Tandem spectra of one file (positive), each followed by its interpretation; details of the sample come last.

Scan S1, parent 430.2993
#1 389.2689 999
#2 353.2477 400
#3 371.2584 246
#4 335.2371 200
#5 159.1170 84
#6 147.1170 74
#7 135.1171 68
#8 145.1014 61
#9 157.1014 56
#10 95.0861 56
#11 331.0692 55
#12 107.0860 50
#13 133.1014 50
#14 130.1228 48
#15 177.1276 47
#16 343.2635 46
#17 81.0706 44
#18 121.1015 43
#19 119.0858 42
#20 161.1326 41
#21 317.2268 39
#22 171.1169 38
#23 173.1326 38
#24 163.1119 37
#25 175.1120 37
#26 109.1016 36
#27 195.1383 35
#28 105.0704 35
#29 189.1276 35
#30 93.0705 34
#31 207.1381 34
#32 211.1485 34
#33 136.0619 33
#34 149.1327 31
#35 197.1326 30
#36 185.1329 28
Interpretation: Fragments with one fitting formula: 159.1170 C12H15+, 157.1014 C12H13+, 147.1170 C11H15+, 145.1014 C11H13+, 135.1171 C10H15+, 107.0860 C8H11+, 95.0861 C7H11+. No confident formula. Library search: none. Retention 7.3 min.

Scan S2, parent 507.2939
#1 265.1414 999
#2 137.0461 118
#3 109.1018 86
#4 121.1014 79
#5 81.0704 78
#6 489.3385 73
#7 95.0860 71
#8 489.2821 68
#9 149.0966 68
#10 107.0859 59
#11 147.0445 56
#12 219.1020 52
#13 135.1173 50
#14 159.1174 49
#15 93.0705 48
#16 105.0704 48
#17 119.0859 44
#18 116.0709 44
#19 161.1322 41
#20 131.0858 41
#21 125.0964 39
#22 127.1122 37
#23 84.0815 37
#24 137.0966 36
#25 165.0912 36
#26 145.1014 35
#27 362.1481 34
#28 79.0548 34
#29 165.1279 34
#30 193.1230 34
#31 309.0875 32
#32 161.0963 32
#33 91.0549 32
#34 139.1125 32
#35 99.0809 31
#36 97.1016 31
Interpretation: C26H44NaO8+; most likely C13H22O4 as [2M+Na]+. No structure assigned. Another ion of the same compound would help confirm this. Retention 7.4 min.
Annotated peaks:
  81.0704 C6H9+
  93.0705 C7H9+
  95.0860 C7H11+
  105.0704 C8H9+
  107.0859 C8H11+
  109.1018 C8H13+
  119.0859 C9H11+
  121.1014 C9H13+
  131.0858 C10H11+
  135.1173 C10H15+
  147.0445 C9H7O2+
  149.0966 C10H13O+
  159.1174 C12H15+
  161.1322 C12H17+
  219.1020 C13H15O3+
  265.1414 C13H22NaO4+
  489.2821 C26H42NaO7+ (H2O lost)

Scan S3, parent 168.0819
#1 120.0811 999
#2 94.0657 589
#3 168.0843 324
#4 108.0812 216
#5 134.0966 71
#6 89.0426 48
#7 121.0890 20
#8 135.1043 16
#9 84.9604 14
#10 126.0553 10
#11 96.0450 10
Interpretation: No confident formula. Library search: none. Retention 7.2 min.

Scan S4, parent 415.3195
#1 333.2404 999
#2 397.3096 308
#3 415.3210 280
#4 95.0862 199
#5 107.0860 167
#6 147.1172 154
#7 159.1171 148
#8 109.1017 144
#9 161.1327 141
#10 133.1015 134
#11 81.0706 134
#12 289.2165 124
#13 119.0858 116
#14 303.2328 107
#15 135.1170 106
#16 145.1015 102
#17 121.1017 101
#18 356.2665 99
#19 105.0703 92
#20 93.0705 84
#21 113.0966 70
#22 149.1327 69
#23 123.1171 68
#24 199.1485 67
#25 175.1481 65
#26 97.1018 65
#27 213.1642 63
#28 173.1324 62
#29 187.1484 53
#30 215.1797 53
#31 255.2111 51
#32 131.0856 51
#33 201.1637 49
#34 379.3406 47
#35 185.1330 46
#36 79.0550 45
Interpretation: Ion formula probably C27H43O3+. A better scan would help confirm this. Retention 7.9 min.
Annotated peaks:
  79.0550 C6H7+
  81.0706 C6H9+
  93.0705 C7H9+
  95.0862 C7H11+
  97.1018 C7H13+
  105.0703 C8H9+
  107.0860 C8H11+
  109.1017 C8H13+
  113.0966 C7H13O+
  119.0858 C9H11+
  121.1017 C9H13+
  123.1171 C9H15+
  131.0856 C10H11+
  133.1015 C10H13+
  135.1170 C10H15+
  145.1015 C11H13+
  147.1172 C11H15+
  149.1327 C11H17+
  159.1171 C12H15+
  161.1327 C12H17+
  173.1324 C13H17+
  175.1481 C13H19+
  185.1330 C14H17+
  187.1484 C14H19+
  199.1485 C15H19+
  201.1637 C15H21+
  213.1642 C16H21+
  215.1797 C16H23+
  255.2111 C19H27+
  289.2165 C19H29O2+
  303.2328 C20H31O2+
  397.3096 C27H41O2+ (H2O lost)
  415.3210 C27H43O3+ (precursor)

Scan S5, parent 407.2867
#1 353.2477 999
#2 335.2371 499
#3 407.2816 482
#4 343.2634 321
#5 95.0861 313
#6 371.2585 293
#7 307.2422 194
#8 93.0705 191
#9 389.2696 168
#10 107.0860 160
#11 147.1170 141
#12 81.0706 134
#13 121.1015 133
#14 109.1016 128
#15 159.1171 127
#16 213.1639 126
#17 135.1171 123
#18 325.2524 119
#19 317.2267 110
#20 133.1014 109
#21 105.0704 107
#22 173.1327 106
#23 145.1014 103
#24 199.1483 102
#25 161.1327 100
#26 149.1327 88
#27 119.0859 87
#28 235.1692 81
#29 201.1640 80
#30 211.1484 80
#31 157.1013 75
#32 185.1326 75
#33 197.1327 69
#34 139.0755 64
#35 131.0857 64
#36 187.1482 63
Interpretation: Fragments with one fitting formula: 173.1327 C13H17+, 161.1327 C12H17+, 159.1171 C12H15+, 157.1013 C12H13+, 149.1327 C11H17+, 147.1170 C11H15+, 145.1014 C11H13+, 135.1171 C10H15+, 133.1014 C10H13+, 131.0857 C10H11+, 121.1015 C9H13+, 119.0859 C9H11+, 109.1016 C8H13+, 107.0860 C8H11+, 105.0704 C8H9+, 95.0861 C7H11+, 93.0705 C7H9+, 81.0706 C6H9+. No confident formula. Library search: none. Retention 7.4 min.

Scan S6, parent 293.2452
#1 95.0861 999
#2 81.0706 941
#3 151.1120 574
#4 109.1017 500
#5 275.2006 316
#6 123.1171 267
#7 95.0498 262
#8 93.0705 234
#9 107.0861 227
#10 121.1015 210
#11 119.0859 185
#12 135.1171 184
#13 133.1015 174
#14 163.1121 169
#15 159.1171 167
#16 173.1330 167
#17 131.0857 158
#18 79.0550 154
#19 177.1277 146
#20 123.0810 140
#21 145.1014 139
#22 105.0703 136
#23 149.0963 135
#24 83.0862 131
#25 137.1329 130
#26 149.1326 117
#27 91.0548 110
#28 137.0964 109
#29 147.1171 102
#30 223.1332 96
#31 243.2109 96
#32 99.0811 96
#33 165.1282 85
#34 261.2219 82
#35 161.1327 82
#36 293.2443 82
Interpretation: Fragments with one fitting formula: 99.0811 C6H11O+, 93.0705 C7H9+, 91.0548 C7H7+, 83.0862 C6H11+, 81.0706 C6H9+, 79.0550 C6H7+. No confident formula. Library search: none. Retention 8.0 min.

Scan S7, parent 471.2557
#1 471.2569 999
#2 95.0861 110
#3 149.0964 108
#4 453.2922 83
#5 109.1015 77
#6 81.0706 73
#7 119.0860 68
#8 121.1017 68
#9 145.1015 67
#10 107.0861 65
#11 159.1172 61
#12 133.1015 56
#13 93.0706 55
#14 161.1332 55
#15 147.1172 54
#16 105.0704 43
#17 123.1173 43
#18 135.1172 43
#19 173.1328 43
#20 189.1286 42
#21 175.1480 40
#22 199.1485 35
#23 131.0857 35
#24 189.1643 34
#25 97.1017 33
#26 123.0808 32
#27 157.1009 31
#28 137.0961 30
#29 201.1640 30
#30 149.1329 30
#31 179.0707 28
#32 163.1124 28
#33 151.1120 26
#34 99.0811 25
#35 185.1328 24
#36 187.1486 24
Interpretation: Fragments with one fitting formula: 173.1328 C13H17+, 163.1124 C11H15O+, 161.1332 C12H17+, 159.1172 C12H15+, 157.1009 C12H13+, 151.1120 C10H15O+, 149.1329 C11H17+, 149.0964 C10H13O+, 147.1172 C11H15+, 145.1015 C11H13+, 135.1172 C10H15+, 133.1015 C10H13+, 131.0857 C10H11+, 123.1173 C9H15+, 123.0808 C8H11O+, 121.1017 C9H13+, 119.0860 C9H11+, 109.1015 C8H13+, 107.0861 C8H11+, 105.0704 C8H9+, 99.0811 C6H11O+, 97.1017 C7H13+, 95.0861 C7H11+, 93.0706 C7H9+, 81.0706 C6H9+. No confident formula. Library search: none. Retention 7.7 min.

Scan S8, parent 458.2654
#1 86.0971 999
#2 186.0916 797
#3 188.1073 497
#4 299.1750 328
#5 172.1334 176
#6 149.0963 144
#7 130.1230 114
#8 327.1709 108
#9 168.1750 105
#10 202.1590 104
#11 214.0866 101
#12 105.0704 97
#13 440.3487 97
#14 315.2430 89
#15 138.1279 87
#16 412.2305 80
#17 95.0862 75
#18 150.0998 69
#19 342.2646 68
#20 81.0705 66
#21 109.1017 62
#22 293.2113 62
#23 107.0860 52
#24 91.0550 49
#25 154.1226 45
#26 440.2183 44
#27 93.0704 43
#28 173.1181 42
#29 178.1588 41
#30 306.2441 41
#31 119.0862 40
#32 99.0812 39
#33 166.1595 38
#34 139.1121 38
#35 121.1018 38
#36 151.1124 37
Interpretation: Ranked ion formulas (unconfirmed): C25H36N3O5+ (score 0.53, explains 93%). The first would be C25H35N3O5 as [M+H]+. Assuming C25H36N3O5+: assigned ions: 327.1709 C19H23N2O3+, 315.2430 C20H31N2O+, 306.2441 C19H32NO2+, 299.1750 C18H23N2O2+, 293.2113 C18H29O3+, 214.0866 C13H12NO2+, 202.1590 C14H20N+, 188.1073 C12H14NO+, 186.0916 C12H12NO+, 178.1588 C12H20N+, 173.1181 C9H17O3+, 172.1334 C9H18NO2+, 168.1750 C11H22N+, 154.1226 C9H16NO+, 149.0963 C10H13O+, 138.1279 C9H16N+, 130.1230 C7H16NO+, 119.0862 C9H11+, 109.1017 C8H13+, 107.0860 C8H11+, 105.0704 C8H9+, 95.0862 C7H11+, 93.0704 C7H9+, 91.0550 C7H7+, 86.0971 C5H12N+, 81.0705 C6H9+. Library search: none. Retention 7.1 min.

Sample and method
Organism or sample type: Mus musculus
MS platform: Q Exactive
Preparation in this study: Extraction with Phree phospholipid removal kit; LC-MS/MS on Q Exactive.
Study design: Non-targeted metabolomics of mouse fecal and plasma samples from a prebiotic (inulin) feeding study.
Extract: Phree phospholipid removal kit
Material: feces
Treatment: inulin prebiotic
Project: Plasma and Fecal Samples
